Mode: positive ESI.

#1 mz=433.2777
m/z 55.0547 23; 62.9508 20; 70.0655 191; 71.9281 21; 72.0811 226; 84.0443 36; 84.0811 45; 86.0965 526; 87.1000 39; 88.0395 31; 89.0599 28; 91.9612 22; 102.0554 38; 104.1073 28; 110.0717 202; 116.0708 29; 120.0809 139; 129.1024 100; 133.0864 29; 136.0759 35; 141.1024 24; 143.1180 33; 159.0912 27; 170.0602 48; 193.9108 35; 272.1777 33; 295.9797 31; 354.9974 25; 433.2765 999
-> Ion formula probably C18H37N6O6+. This ion alone may not settle the call. Estimated probability 0.58. Observed at 2.6 min.
Peak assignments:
- 433.2765 C18H37N6O6+ precursor
- 170.0602 C11H8NO+
- 159.0912 C10H11N2+
- 143.1180 C7H15N2O+
- 141.1024 C7H13N2O+
- 136.0759 C8H10NO+
- 133.0864 C6H13O3+
- 129.1024 C6H13N2O+
- 120.0809 C8H10N+
- 116.0708 C5H10NO2+
- 110.0717 C5H8N3+
- 104.1073 C5H14NO+
- 102.0554 C4H8NO2+
- 89.0599 C4H9O2+
- 88.0395 C3H6NO2+
- 86.0965 C5H12N+
- 84.0811 C5H10N+
- 84.0443 C4H6NO+
- 72.0811 C4H10N+
- 70.0655 C4H8N+
- 55.0547 C4H7+

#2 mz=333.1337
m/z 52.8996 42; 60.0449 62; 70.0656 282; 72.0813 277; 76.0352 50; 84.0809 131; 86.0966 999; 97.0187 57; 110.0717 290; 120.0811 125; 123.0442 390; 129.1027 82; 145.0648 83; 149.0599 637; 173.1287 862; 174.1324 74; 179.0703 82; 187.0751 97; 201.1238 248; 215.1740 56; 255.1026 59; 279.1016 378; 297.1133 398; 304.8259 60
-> Precursor loses 2 H2O to 297.1133, 3 H2O to 279.1016. Fragments with one fitting formula: 129.1027 C6H13N2O+, 123.0442 C7H7O2+, 120.0811 C8H10N+, 86.0966 C5H12N+, 84.0809 C5H10N+, 72.0813 C4H10N+, 70.0656 C4H8N+, 60.0449 C2H6NO+. Formula: undetermined. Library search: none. Observed at 2.7 min.

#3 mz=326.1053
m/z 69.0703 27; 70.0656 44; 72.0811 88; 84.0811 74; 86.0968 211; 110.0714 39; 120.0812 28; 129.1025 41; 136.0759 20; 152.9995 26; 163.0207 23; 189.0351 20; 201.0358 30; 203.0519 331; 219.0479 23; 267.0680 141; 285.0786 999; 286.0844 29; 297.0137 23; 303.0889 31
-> Fragments with one fitting formula: 86.0968 C5H12N+, 84.0811 C5H10N+, 72.0811 C4H10N+. Formula: undetermined. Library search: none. Observed at 2.7 min.

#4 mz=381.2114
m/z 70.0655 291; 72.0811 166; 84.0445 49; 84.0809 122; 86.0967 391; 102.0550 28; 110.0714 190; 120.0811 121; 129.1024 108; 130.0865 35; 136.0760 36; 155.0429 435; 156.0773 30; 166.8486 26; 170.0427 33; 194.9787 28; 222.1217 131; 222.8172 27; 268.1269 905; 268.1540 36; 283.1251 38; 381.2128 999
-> Ion formula probably C16H30N4NaO5+. Estimated probability 0.72. Observed at 2.7 min.
Peak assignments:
- 381.2128 C16H30N4NaO5+ precursor
- 268.1540 C14H22NO4+
- 268.1269 C10H19N3NaO4+
- 222.1217 C9H17N3NaO2+
- 155.0429 C4H8N2NaO3+
- 129.1024 C6H13N2O+
- 120.0811 C8H10N+
- 110.0714 C5H8N3+
- 86.0967 C5H12N+
- 84.0809 C5H10N+
- 84.0445 C4H6NO+
- 72.0811 C4H10N+
- 70.0655 C4H8N+

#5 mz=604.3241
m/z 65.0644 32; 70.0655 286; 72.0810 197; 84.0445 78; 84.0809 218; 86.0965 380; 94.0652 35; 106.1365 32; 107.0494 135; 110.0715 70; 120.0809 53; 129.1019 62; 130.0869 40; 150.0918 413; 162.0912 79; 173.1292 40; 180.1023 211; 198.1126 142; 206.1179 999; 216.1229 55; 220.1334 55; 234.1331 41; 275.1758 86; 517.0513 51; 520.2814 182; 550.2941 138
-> Ion formula probably C31H46N3O9+. Estimated probability 0.59. Observed at 2.7 min.
Peak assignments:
- 550.2941 C31H40N3O6+ loss of 3 H2O
- 520.2814 C30H38N3O5+ loss of CH8O4
- 275.1758 C16H23N2O2+
- 234.1331 C10H20NO5+
- 220.1334 C13H18NO2+
- 216.1229 C10H18NO4+
- 206.1179 C12H16NO2+
- 198.1126 C10H16NO3+
- 180.1023 C10H14NO2+
- 162.0912 C10H12NO+
- 150.0918 C9H12NO+
- 130.0869 C6H12NO2+
- 129.1019 C6H13N2O+
- 120.0809 C8H10N+
- 110.0715 C5H8N3+
- 107.0494 C7H7O+
- 86.0965 C5H12N+
- 84.0809 C5H10N+
- 84.0445 C4H6NO+
- 72.0810 C4H10N+
- 70.0655 C4H8N+
Possible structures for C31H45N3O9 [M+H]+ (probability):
- O=C(CCc1ccc(O)cc1)NCCCN(CCCCNCC(=O)C(O)C(O)C(O)CO)C(=O)CCc1ccc(O)cc1 (in silico), p=0.14
- none of these, p=0.86

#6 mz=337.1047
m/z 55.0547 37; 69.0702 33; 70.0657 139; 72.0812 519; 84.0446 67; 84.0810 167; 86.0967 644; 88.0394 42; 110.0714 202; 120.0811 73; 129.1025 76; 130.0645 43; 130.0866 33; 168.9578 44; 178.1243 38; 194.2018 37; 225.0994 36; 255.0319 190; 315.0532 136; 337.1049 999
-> Fragments with one fitting formula: 130.0866 C6H12NO2+, 129.1025 C6H13N2O+, 120.0811 C8H10N+, 110.0714 C5H8N3+, 88.0394 C3H6NO2+, 86.0967 C5H12N+, 84.0810 C5H10N+, 84.0446 C4H6NO+, 72.0812 C4H10N+, 70.0657 C4H8N+, 69.0702 C5H9+, 55.0547 C4H7+. Formula: undetermined. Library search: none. Observed at 2.7 min.

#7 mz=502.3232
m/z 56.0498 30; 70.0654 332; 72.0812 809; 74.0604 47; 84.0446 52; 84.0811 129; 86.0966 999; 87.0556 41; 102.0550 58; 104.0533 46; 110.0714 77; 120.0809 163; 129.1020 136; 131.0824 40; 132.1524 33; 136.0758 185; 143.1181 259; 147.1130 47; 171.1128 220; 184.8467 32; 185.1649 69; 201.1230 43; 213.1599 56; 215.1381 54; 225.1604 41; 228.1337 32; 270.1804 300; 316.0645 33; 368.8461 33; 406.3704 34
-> Ion formula probably C23H44N5O7+. Estimated probability 0.69. Observed at 2.7 min.
Peak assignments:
- 270.1804 C13H24N3O3+
- 225.1604 C12H21N2O2+
- 213.1599 C11H21N2O2+
- 201.1230 C9H17N2O3+
- 185.1649 C10H21N2O+
- 171.1128 C8H15N2O2+
- 147.1130 C6H15N2O2+
- 143.1181 C7H15N2O+
- 136.0758 C8H10NO+
- 129.1020 C6H13N2O+
- 120.0809 C8H10N+
- 110.0714 C5H8N3+
- 102.0550 C4H8NO2+
- 87.0556 C3H7N2O+
- 86.0966 C5H12N+
- 84.0811 C5H10N+
- 84.0446 C4H6NO+
- 74.0604 C3H8NO+
- 72.0812 C4H10N+
- 70.0654 C4H8N+

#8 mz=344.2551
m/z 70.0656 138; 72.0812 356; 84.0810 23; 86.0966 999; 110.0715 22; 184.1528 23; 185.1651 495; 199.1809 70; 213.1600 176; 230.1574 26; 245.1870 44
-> [M+H]+ of C17H33N3O4; a weak lead is Val-Leu-Ile, CCC(C)C(NC(=O)C(CC(C)C)NC(=O)C(N)C(C)C)C(=O)O or something close to it. Likely class: Polypeptides. Estimated probability 0.52. Observed at 2.8 min.
Peak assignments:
- 245.1870 C12H25N2O3+ loss of C5H9NO
- 213.1600 C11H21N2O2+
- 199.1809 C11H23N2O+
- 185.1651 C10H21N2O+
- 86.0966 C5H12N+
- 72.0812 C4H10N+
- 70.0656 C4H8N+
Possible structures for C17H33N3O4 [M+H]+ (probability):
- Val-Ile-Ile, CCC(C)C(NC(=O)C(NC(=O)C(N)C(C)C)C(C)CC)C(=O)O, p=0.06
- Val-Ile-Leu, CCC(C)C(NC(=O)C(N)C(C)C)C(=O)NC(CC(C)C)C(=O)O, p=0.04
- Val-Leu-Ile, CCC(C)C(NC(=O)C(CC(C)C)NC(=O)C(N)C(C)C)C(=O)O, p=0.03
- none of these, p=0.87

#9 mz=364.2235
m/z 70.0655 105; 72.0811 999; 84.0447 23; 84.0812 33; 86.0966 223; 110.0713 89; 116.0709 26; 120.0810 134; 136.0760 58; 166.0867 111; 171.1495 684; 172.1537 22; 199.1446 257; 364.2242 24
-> Likely Val-Val-Phe, CC(C)C(N)C(=O)NC(C(=O)NC(Cc1ccccc1)C(=O)O)C(C)C or a close isomer (C19H29N3O4, [M+H]+). Estimated probability 0.75. Observed at 2.8 min.
Peak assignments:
- 364.2242 C19H30N3O4+ precursor
- 199.1446 C10H19N2O2+
- 171.1495 C9H19N2O+
- 166.0867 C9H12NO2+
- 136.0760 C8H10NO+
- 120.0810 C8H10N+
- 110.0713 C5H8N3+
- 86.0966 C5H12N+
- 72.0811 C4H10N+
- 70.0655 C4H8N+
Possible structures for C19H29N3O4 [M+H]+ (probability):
- Val-Val-Phe, CC(C)C(N)C(=O)NC(C(=O)NC(Cc1ccccc1)C(=O)O)C(C)C, p=0.75
- none of these, p=0.25

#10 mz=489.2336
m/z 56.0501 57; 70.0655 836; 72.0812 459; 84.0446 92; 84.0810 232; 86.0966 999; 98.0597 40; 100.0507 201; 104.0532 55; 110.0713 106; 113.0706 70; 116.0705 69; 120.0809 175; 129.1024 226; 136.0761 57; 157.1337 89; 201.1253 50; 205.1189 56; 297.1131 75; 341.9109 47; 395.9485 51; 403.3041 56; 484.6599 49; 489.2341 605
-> Ion formula probably C22H34N4NaO7+. This ion alone may not settle the call. Estimated probability 0.52. Observed at 2.8 min.
Peak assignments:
- 489.2341 C22H34N4NaO7+ precursor
- 205.1189 C8H17N2O4+
- 201.1253 C12H18NaO+
- 157.1337 C8H17N2O+
- 136.0761 C8H10NO+
- 129.1024 C6H13N2O+
- 120.0809 C8H10N+
- 116.0705 C5H10NO2+
- 113.0706 C5H9N2O+
- 110.0713 C5H8N3+
- 100.0507 C3H6N3O+
- 86.0966 C5H12N+
- 84.0810 C5H10N+
- 84.0446 C4H6NO+
- 72.0812 C4H10N+
- 70.0655 C4H8N+
- 56.0501 C3H6N+

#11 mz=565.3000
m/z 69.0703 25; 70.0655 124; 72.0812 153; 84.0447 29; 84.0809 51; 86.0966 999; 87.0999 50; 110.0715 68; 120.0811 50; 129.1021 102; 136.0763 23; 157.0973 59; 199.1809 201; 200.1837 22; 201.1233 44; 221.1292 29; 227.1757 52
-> Ion formula probably C26H41N6O8+. This scan alone may not settle the call. Estimated probability 0.82. Observed at 2.8 min.
Peak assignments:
- 227.1757 C12H23N2O2+
- 201.1233 C9H17N2O3+
- 199.1809 C11H23N2O+
- 157.0973 C7H13N2O2+
- 129.1021 C6H13N2O+
- 120.0811 C8H10N+
- 110.0715 C5H8N3+
- 86.0966 C5H12N+
- 84.0809 C5H10N+
- 72.0812 C4H10N+
- 70.0655 C4H8N+

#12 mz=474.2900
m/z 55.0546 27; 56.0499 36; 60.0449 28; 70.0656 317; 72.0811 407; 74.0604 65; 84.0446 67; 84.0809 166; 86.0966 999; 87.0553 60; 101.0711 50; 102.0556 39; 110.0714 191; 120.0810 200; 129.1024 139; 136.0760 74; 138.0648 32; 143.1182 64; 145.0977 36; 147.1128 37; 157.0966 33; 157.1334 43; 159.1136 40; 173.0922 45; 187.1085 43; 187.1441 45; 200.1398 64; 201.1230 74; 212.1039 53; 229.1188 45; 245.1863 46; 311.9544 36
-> Likely formula C21H39N5O7 ([M+H]+, ion C21H40N5O7+). Estimated probability 0.85. Observed at 2.8 min.
Peak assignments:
- 245.1863 C12H25N2O3+
- 229.1188 C10H17N2O4+
- 212.1039 C9H14N3O3+
- 201.1230 C9H17N2O3+
- 200.1398 C9H18N3O2+
- 187.1441 C9H19N2O2+
- 187.1085 C8H15N2O3+
- 173.0922 C7H13N2O3+
- 157.1334 C8H17N2O+
- 143.1182 C7H15N2O+
- 136.0760 C8H10NO+
- 129.1024 C6H13N2O+
- 120.0810 C8H10N+
- 110.0714 C5H8N3+
- 101.0711 C4H9N2O+
- 87.0553 C3H7N2O+
- 86.0966 C5H12N+
- 84.0809 C5H10N+
- 84.0446 C4H6NO+
- 74.0604 C3H8NO+
- 72.0811 C4H10N+
- 70.0656 C4H8N+
Possible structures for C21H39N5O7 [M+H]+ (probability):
- CC(C)CC(N)C(=O)NC(CC(=O)O)C(=O)NC(CCCCN)C(=O)NC(C(=O)O)C(C)C (in silico), p=0.05
- CC(C)CC(N)C(=O)NC(CC(=O)O)C(=O)NC(C(=O)NC(CCCCN)C(=O)O)C(C)C (in silico), p=0.05
- none of these, p=0.90

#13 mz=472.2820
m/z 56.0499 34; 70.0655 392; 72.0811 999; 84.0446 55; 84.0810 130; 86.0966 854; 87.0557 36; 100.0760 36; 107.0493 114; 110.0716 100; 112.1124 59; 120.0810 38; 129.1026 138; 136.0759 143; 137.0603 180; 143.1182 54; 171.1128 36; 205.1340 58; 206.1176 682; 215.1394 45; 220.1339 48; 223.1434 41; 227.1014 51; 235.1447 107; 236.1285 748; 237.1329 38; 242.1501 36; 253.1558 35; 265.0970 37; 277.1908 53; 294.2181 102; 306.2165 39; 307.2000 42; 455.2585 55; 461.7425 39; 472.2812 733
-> Likely formula C26H37N3O5 ([M+H]+, ion C26H38N3O5+). Likely class: Phenols. This scan alone may not settle the call. Estimated probability 0.83. Observed at 2.8 min.
Peak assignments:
- 472.2812 C26H38N3O5+ precursor
- 294.2181 C16H28N3O2+
- 277.1908 C16H25N2O2+
- 236.1285 C13H18NO3+
- 235.1447 C13H19N2O2+
- 223.1434 C12H19N2O2+
- 220.1339 C13H18NO2+
- 215.1394 C10H19N2O3+
- 206.1176 C12H16NO2+
- 205.1340 C12H17N2O+
- 143.1182 C7H15N2O+
- 137.0603 C8H9O2+
- 136.0759 C8H10NO+
- 129.1026 C6H13N2O+
- 112.1124 C7H14N+
- 110.0716 C5H8N3+
- 107.0493 C7H7O+
- 86.0966 C5H12N+
- 84.0810 C5H10N+
- 84.0446 C4H6NO+
- 72.0811 C4H10N+
- 70.0655 C4H8N+
Possible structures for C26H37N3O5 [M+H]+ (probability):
- COc1cc(CCC(=O)NCCCN(CCCCN)C(=O)CCc2ccc(O)cc2)ccc1O (in silico), p=0.10
- COc1cc(CCC(=O)N(CCCCN)CCCNC(=O)CCc2ccc(O)cc2)ccc1O (in silico), p=0.04
- none of these, p=0.86

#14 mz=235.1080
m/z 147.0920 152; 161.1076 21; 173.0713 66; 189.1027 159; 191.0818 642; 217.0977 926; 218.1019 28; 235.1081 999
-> Tentatively 4-(2-hydroxyethyl)-6,7-dimethyl-1H-quinoxaline-2,3-dione, Cc1cc2[nH]c(=O)c(=O)n(CCO)c2cc1C (C12H14N2O3, [M+H]+). Estimated probability 0.56. Observed at 2.8 min.
Peak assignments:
- 235.1081 C12H15N2O3+ precursor
- 217.0977 C12H13N2O2+ loss of H2O
- 191.0818 C10H11N2O2+ loss of C2H4O
- 189.1027 C11H13N2O+ loss of CH2O2
- 173.0713 C10H9N2O+ loss of C2H6O2
- 147.0920 C9H11N2+ loss of C3H4O3
Possible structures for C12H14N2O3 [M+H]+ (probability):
- 4-(2-hydroxyethyl)-6,7-dimethyl-1H-quinoxaline-2,3-dione, Cc1cc2[nH]c(=O)c(=O)n(CCO)c2cc1C, p=0.56
- none of these, p=0.44

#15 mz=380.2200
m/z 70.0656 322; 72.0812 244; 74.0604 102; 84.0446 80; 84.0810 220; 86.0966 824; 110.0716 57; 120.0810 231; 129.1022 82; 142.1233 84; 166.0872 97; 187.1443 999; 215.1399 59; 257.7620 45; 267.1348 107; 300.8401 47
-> [M+H]+ of C19H29N3O5; a weak lead is Thr-Ile-Phe, CCC(C)C(NC(=O)C(N)C(C)O)C(=O)NC(Cc1ccccc1)C(=O)O or something close to it. Estimated probability 0.52. Observed at 2.9 min.
Peak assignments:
- 267.1348 C13H19N2O4+
- 215.1399 C10H19N2O3+
- 187.1443 C9H19N2O2+
- 166.0872 C9H12NO2+
- 142.1233 C8H16NO+
- 129.1022 C6H13N2O+
- 120.0810 C8H10N+
- 110.0716 C5H8N3+
- 86.0966 C5H12N+
- 84.0810 C5H10N+
- 84.0446 C4H6NO+
- 74.0604 C3H8NO+
- 72.0812 C4H10N+
- 70.0656 C4H8N+
Possible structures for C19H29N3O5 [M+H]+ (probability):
- Thr-Ile-Phe, CCC(C)C(NC(=O)C(N)C(C)O)C(=O)NC(Cc1ccccc1)C(=O)O, p=0.44
- Thr-Leu-Phe, CC(C)CC(NC(=O)C(N)C(C)O)C(=O)NC(Cc1ccccc1)C(=O)O, p=0.07
- none of these, p=0.49

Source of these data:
Species: Mus musculus
MS platform: Q Exactive
Study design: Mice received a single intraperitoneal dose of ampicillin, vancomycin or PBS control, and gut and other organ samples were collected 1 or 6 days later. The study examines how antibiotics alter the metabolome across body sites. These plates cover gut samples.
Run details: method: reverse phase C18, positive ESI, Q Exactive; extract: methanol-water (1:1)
Dataset: ABX 3D Mouse Plates 1-16
Repository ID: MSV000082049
